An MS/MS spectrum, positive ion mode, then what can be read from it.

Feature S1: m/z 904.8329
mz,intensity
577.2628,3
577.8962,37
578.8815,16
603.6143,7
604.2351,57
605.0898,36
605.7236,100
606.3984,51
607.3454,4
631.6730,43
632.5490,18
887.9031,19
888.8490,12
Composition C57H110NO6+; not identified further. This scan alone may not settle the call. Much of the strong signal is not assigned to this ion. Retention time: 28.7 min.

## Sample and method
Organism or sample type: Homo sapiens
Acquired on: LTQ Velos ETD
Sample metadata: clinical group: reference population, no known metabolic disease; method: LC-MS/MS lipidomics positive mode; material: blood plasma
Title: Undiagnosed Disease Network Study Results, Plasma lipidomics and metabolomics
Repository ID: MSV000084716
